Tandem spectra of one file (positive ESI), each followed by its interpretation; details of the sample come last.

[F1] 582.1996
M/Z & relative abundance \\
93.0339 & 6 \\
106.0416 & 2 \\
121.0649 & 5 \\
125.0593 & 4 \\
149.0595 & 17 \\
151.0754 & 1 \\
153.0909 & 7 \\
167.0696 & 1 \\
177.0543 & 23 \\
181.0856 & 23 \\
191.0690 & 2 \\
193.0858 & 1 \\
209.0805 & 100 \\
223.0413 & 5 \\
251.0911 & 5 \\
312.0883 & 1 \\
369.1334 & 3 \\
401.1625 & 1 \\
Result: Small ions: 93.0339 C6H5O+. Ranked ion formulas (unconfirmed): C30H32NO11+ (97% of fragment height). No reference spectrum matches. RT 4.5 min.

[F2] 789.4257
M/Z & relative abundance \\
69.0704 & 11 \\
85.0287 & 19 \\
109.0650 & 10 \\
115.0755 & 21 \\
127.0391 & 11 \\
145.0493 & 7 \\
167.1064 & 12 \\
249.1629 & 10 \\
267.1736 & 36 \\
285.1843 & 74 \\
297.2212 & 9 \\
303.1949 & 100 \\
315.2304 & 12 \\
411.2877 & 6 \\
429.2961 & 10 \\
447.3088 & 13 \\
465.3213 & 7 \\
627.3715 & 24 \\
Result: Likely formula C39H64O16 ([M+H]+, ion C39H65O16+). Class: Steroids and steroid derivatives. RT 4.3 min.
Peaks:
  69.0704 C5H9+
  85.0287 C4H5O2+
  109.0650 C7H9O+
  115.0755 C6H11O2+
  127.0391 C6H7O3+
  145.0493 C6H9O4+
  167.1064 C10H15O2+
  249.1629 C19H21+
  267.1736 C19H23O+
  285.1843 C19H25O2+
  297.2212 C21H29O+
  303.1949 C19H27O3+
  411.2877 C27H39O3+
  447.3088 C27H43O5+
  465.3213 C27H45O6+
  627.3715 C33H55O11+

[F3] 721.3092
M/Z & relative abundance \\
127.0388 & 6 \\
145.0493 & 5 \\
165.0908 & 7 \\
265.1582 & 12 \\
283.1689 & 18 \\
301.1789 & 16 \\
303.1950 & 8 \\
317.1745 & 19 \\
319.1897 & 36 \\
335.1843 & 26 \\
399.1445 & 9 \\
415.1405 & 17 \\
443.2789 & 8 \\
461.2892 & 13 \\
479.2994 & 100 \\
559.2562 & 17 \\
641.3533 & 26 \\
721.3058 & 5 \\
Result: Neutral losses: SO3 to 641.3533, C6H10O5 to 559.2562. Ranked ion formulas (unconfirmed): C38H49N4O6S2+ (100% of fragment height); C36H49O15+ (93% of fragment height). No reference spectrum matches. RT 4.3 min.

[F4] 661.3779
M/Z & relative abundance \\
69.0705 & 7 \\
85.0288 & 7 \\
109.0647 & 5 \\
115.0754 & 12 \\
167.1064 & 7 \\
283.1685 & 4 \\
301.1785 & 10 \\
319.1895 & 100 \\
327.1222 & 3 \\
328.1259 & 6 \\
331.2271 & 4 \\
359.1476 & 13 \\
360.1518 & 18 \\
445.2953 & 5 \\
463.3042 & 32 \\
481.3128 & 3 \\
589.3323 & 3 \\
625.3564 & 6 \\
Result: Best ion formula, uncertain: C33H57O13+. Another ion of the same compound would help confirm this. RT 4.4 min.
Peaks:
  69.0705 C5H9+
  85.0288 C4H5O2+
  109.0647 C7H9O+
  115.0754 C6H11O2+
  167.1064 C10H15O2+
  319.1895 C19H27O4+
  359.1476 C20H23O6+
  360.1518 C27H20O+•
  463.3042 C27H43O6+
  625.3564 C33H53O11+ (2 H2O lost)

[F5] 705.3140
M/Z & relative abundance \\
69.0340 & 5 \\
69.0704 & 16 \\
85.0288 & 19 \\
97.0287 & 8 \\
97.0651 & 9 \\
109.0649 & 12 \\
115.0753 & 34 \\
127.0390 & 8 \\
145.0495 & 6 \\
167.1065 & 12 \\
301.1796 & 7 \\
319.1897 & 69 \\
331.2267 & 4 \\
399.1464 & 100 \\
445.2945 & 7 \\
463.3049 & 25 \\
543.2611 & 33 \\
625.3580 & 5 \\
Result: Neutral losses: C6H10O5 to 543.2611. Small ions: 109.0649 C7H9O+, 97.0651 C6H9O+, 97.0287 C5H5O2+, 85.0288 C4H5O2+, 69.0704 C5H9+. Ranked ion formulas (unconfirmed): C38H49N4O5S2+ (100% of fragment height). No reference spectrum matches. RT 4.3 min.

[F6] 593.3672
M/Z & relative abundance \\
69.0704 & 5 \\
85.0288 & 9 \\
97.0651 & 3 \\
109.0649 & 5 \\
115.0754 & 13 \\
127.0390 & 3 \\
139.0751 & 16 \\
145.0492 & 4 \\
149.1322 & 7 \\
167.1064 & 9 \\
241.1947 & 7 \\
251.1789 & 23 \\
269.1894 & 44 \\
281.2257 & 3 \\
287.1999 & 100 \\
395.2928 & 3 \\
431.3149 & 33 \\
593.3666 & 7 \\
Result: Likely formula C33H52O9 ([M+H]+, ion C33H53O9+). Class: Steroids and steroid derivatives. RT 4.4 min.
Peaks:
  69.0704 C5H9+
  85.0288 C4H5O2+
  109.0649 C7H9O+
  115.0754 C6H11O2+
  139.0751 C8H11O2+
  149.1322 C11H17+
  167.1064 C10H15O2+
  241.1947 C18H25+
  251.1789 C19H23+
  269.1894 C19H25O+
  287.1999 C19H27O2+
  431.3149 C27H43O4+
  593.3666 precursor

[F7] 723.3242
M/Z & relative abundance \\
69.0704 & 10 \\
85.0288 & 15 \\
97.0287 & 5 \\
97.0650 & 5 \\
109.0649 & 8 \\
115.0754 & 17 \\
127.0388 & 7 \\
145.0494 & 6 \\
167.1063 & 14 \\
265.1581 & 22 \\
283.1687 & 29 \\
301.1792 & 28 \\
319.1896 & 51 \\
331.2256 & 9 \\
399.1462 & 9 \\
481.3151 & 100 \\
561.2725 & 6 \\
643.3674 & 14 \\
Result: Likely formula C33H54O15S ([M+H]+, ion C33H55O15S+). Class: Steroids and steroid derivatives. RT 4.3 min.
Peaks:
  69.0704 C5H9+
  85.0288 C4H5O2+
  97.0287 C5H5O2+
  97.0650 C6H9O+
  109.0649 C7H9O+
  115.0754 C6H11O2+
  127.0388 C6H7O3+
  145.0494 C6H9O4+
  167.1063 C10H15O2+
  265.1581 C19H21O+
  283.1687 C19H23O2+
  301.1792 C19H25O3+
  319.1896 C19H27O4+
  331.2256 C21H31O3+
  399.1462 C19H27O7S+
  561.2725 C27H45O10S+
  643.3674 C33H55O12+ (SO3 lost)

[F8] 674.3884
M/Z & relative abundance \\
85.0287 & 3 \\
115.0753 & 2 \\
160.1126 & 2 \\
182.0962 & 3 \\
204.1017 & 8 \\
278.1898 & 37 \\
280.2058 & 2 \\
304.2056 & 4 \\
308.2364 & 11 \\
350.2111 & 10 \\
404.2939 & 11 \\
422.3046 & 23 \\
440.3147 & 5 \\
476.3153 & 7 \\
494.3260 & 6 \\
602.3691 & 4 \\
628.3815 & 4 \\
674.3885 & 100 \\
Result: Neutral losses: C6H12O6 to 494.3260. Small ions: 160.1126 C11H14N+, 85.0287 C4H5O2+. Ranked ion formulas (unconfirmed): C37H56NO10+ (96% of fragment height). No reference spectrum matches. RT 4.5 min.

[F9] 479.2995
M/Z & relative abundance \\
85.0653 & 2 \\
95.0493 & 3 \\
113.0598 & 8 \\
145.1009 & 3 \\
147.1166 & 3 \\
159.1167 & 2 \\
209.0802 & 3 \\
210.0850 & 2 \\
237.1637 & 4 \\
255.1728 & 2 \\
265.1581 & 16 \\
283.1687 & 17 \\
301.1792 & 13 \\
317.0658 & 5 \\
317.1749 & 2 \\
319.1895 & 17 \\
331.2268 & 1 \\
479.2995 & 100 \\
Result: Likely formula C27H42O7 ([M+H]+, ion C27H43O7+). RT 4.3 min.
Peaks:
  85.0653 C5H9O+
  95.0493 C6H7O+
  113.0598 C6H9O2+
  145.1009 C11H13+
  147.1166 C11H15+
  159.1167 C12H15+
  209.0802 C11H13O4+
  237.1637 C18H21+
  301.1792 C19H25O3+
  317.1749 C19H25O4+
  319.1895 C19H27O4+
  331.2268 C21H31O3+
  479.2995 precursor

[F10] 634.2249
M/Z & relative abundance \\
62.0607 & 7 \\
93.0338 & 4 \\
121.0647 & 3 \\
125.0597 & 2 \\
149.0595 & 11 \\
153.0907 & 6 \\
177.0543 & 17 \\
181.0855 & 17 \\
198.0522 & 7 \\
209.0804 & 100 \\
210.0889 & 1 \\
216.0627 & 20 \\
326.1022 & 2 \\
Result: Small ions: 62.0607 C2H8NO+. Ranked ion formulas (unconfirmed): C27H41NO14P+ (100% of fragment height). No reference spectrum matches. RT 4.0 min.

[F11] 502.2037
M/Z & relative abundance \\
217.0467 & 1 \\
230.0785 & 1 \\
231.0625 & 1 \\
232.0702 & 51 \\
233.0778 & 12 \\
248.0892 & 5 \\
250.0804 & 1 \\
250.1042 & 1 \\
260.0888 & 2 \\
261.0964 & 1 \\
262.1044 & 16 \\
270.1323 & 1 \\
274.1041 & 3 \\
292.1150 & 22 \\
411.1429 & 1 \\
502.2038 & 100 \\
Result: Likely formula C24H33NO9 ([M+Na]+, ion C24H33NNaO9+). RT 4.1 min.
Ranked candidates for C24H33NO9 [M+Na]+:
  0.20 COc1cc(C(NCCO)C(CO)Oc2c(OC)cc(C=CCO)cc2OC)cc(OC)c1O (in silico)
  0.80 none of these
Peaks:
  232.0702 C11H13NaO4+•
  233.0778 C11H14NaO4+
  248.0892 C11H15NNaO4+
  260.0888 C12H15NNaO4+
  262.1044 C12H17NNaO4+
  274.1041 C13H17NNaO4+
  292.1150 C13H19NNaO5+
  502.2038 precursor

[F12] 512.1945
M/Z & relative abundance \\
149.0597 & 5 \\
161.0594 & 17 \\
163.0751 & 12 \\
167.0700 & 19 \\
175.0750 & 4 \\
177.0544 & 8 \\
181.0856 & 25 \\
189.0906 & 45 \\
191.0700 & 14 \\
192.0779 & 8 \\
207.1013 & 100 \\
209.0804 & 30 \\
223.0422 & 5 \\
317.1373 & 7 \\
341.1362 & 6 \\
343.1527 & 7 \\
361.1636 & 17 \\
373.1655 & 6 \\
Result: Best ion formula, uncertain: C24H34NO9S+. RT 4.1 min.
Peaks:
  149.0597 C9H9O2+
  161.0594 C10H9O2+
  163.0751 C10H11O2+
  167.0700 C9H11O3+
  175.0750 C11H11O2+
  177.0544 C10H9O3+
  181.0856 C10H13O3+
  189.0906 C12H13O2+
  191.0700 C11H11O3+
  207.1013 C12H15O3+
  209.0804 C11H13O4+
  223.0422 C11H11O3S+
  343.1527 C20H23O5+
  361.1636 C20H25O6+
  373.1655 C21H25O6+

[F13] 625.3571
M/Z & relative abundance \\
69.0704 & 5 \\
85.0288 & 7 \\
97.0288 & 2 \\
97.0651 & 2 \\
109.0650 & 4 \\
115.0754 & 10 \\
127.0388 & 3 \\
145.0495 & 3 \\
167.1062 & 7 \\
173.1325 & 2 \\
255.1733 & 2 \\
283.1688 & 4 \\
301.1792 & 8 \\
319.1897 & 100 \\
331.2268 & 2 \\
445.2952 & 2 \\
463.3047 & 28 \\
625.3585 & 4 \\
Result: Likely formula C33H52O11 ([M+H]+, ion C33H53O11+). Class: Steroids and steroid derivatives. RT 4.4 min.
Peaks:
  69.0704 C5H9+
  85.0288 C4H5O2+
  109.0650 C7H9O+
  115.0754 C6H11O2+
  167.1062 C10H15O2+
  301.1792 C19H25O3+
  319.1897 C19H27O4+
  463.3047 C27H43O6+
  625.3585 precursor

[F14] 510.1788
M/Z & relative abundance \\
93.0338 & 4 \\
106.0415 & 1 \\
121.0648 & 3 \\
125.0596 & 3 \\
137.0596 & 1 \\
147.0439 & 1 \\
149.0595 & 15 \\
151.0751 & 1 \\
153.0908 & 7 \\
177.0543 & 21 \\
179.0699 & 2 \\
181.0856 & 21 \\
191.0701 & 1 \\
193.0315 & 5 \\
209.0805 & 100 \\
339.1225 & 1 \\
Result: Best ion formula, uncertain: C24H32NO9S+. A better scan would help confirm this. RT 4.3 min.
Peaks:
  93.0338 C6H5O+
  149.0595 C9H9O2+
  153.0908 C9H13O2+
  177.0543 C10H9O3+
  181.0856 C10H13O3+
  193.0315 C10H9O2S+
  209.0805 C11H13O4+

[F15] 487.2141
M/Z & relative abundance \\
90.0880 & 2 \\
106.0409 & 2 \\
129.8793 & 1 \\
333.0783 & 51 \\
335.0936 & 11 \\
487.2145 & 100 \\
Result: Best ion formula, uncertain: C21H36NaO11+. RT 4.1 min.
Ranked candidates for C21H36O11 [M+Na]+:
  0.30 C=CC(C)(CCC=C(C)CO)OC1OC(COC2OCC(O)C(O)C2O)C(O)C(O)C1O
  0.70 none of these
Peaks:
  333.0783 C11H18NaO10+
  335.0936 C11H20NaO10+
  487.2145 precursor

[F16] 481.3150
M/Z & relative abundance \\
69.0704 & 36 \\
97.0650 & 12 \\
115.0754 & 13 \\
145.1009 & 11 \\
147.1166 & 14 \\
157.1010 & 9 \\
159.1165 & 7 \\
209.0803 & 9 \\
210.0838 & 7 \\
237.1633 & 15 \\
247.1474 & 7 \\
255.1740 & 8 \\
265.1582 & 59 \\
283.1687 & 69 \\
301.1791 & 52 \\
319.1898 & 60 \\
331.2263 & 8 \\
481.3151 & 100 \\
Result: Likely formula C27H44O7 ([M+H]+, ion C27H45O7+). RT 4.4 min.
Peaks:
  69.0704 C5H9+
  97.0650 C6H9O+
  115.0754 C6H11O2+
  145.1009 C11H13+
  147.1166 C11H15+
  157.1010 C12H13+
  159.1165 C12H15+
  209.0803 C11H13O4+
  237.1633 C18H21+
  247.1474 C19H19+
  255.1740 C18H23O+
  319.1898 C19H27O4+
  331.2263 C21H31O3+
  481.3151 precursor

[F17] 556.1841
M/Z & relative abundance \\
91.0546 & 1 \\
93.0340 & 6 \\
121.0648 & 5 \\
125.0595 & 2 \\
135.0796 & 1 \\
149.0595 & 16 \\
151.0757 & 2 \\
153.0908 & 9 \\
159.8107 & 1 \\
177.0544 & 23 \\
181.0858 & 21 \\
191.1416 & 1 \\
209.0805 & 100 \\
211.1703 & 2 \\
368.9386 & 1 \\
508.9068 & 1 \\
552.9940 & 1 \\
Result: Best ion formula, uncertain: C25H34NO11S+. RT 4.0 min.
Peaks:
  93.0340 C6H5O+
  121.0648 C8H9O+
  149.0595 C9H9O2+
  153.0908 C9H13O2+
  177.0544 C10H9O3+
  181.0858 C10H13O3+
  209.0805 C11H13O4+

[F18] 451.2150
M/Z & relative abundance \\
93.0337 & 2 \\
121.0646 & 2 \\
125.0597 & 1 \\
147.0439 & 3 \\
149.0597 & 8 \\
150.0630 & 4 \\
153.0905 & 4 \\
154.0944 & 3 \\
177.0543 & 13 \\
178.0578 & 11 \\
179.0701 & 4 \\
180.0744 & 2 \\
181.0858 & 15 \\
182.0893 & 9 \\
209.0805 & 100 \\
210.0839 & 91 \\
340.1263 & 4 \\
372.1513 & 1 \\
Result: Likely formula C23H28O8 ([M+NH4]+, ion C23H32NO8+). The selected precursor is its M+1 isotope peak. RT 4.0 min.

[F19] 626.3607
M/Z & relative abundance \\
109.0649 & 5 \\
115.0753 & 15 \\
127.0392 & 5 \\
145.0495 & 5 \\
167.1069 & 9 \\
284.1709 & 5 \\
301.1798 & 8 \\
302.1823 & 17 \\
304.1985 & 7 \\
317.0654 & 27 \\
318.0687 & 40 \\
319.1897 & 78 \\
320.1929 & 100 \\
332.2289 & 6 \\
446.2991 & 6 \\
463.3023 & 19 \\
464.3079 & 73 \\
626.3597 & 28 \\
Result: Ion formula C33H53O11+; adduct and structure open. The selected precursor is its M+1 isotope peak. RT 4.6 min.

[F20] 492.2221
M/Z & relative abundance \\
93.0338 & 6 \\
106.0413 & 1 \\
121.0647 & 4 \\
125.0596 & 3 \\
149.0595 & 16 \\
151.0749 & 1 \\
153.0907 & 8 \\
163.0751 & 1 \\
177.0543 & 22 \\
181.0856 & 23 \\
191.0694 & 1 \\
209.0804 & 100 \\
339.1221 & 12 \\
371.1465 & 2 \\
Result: Likely formula C25H30O9 ([M+NH4]+, ion C25H34NO9+). RT 4.4 min.
Peaks:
  93.0338 C6H5O+
  149.0595 C9H9O2+
  153.0907 C9H13O2+
  177.0543 C10H9O3+
  181.0856 C10H13O3+
  209.0804 C11H13O4+

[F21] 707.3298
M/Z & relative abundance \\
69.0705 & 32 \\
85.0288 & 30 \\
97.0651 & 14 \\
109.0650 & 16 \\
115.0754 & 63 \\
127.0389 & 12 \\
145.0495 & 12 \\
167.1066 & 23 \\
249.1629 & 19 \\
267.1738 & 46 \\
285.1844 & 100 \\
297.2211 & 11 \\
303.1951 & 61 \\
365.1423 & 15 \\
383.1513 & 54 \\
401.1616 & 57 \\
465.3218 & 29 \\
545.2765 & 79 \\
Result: Neutral losses: C6H10O5 to 545.2765. Small ions: 115.0754 C6H11O2+, 109.0650 C7H9O+, 97.0651 C6H9O+, 85.0288 C4H5O2+, 69.0705 C5H9+. Ranked ion formulas (unconfirmed): C33H55O14S+ (100% of fragment height); C36H51O14+ (97% of fragment height). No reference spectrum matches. RT 4.6 min.

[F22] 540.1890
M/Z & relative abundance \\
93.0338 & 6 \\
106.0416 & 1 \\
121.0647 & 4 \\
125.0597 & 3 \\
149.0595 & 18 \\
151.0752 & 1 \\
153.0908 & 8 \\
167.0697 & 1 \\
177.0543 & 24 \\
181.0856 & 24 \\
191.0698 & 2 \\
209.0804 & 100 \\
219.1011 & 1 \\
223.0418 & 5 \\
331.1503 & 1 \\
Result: Small ions: 93.0338 C6H5O+. Ranked ion formulas (unconfirmed): C19H35NNaO15+ (100% of fragment height); C25H34NO10S+ (100% of fragment height); C28H30NO10+ (97% of fragment height). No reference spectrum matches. RT 4.1 min.

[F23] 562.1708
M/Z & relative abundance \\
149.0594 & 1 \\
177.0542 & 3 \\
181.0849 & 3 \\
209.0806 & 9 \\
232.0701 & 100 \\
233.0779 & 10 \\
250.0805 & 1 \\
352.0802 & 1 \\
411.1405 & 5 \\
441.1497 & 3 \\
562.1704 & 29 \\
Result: Likely formula C25H33NO10S ([M+Na]+, ion C25H33NNaO10S+). RT 4.2 min.
Ranked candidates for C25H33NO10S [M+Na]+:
  0.15 COc1cc(C(SCC(N)C(=O)O)C(CO)Oc2c(OC)cc(C=CCO)cc2OC)cc(OC)c1O (in silico)
  0.85 none of these
Peaks:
  209.0806 C11H13O4+
  232.0701 C11H13NaO4+•
  233.0779 C11H14NaO4+
  411.1405 C21H24NaO7+
  562.1704 precursor

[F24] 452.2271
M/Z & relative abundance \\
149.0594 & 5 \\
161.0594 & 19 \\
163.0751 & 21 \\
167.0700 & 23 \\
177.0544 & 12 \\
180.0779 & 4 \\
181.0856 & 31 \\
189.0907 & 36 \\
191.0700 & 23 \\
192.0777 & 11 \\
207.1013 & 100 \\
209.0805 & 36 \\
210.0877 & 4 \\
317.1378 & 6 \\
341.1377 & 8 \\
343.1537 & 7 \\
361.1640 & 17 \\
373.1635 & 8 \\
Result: Likely formula C23H30O8 ([M+NH4]+, ion C23H34NO8+). RT 4.0 min.
Peaks:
  149.0594 C9H9O2+
  161.0594 C10H9O2+
  163.0751 C10H11O2+
  167.0700 C9H11O3+
  177.0544 C10H9O3+
  181.0856 C10H13O3+
  189.0907 C12H13O2+
  191.0700 C11H11O3+
  192.0777 C11H12O3+•
  207.1013 C12H15O3+
  209.0805 C11H13O4+
  317.1378 C18H21O5+
  341.1377 C20H21O5+
  343.1537 C20H23O5+
  361.1640 C20H25O6+ (C3H9NO2 lost)
  373.1635 C21H25O6+ (C2H9NO2 lost)

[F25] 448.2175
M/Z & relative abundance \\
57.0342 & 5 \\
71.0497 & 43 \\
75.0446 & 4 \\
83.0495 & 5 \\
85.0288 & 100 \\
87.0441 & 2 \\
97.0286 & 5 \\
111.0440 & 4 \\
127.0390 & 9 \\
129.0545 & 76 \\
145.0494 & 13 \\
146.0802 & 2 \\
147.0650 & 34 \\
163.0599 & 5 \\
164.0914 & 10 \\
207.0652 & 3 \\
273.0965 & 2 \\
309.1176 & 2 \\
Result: Tentatively CC1OC(OC2C(O)C(CO)OC(OCCc3ccccc3)C2O)C(O)C(O)C1O or a related isomer (C20H30O10, [M+NH4]+). Class: Organooxygen compounds. RT 4.3 min.
Ranked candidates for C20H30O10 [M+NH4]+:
  0.30 2-Phenylethyl D-rutinoside, CC1OC(OCC2OC(OCCc3ccccc3)C(O)C(O)C2O)C(O)C(O)C1O
  0.05 CC1OC(OC2C(O)C(CO)OC(OCCc3ccccc3)C2O)C(O)C(O)C1O
  0.04 CC1OC(OC2C(OCCc3ccccc3)OC(CO)C(O)C2O)C(O)C(O)C1O
  0.61 none of these
Peaks:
  57.0342 C3H5O+
  71.0497 C4H7O+
  75.0446 C3H7O2+
  83.0495 C5H7O+
  85.0288 C4H5O2+
  97.0286 C5H5O2+
  127.0390 C6H7O3+
  129.0545 C6H9O3+
  145.0494 C6H9O4+
  147.0650 C6H11O4+
  163.0599 C6H11O5+
  164.0914 C6H14NO4+

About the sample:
Source: Clivia miniata
Mass spectrometer: Orbitrap Fusion
Material: stem
Setting: botanical garden, adult live plants
Title: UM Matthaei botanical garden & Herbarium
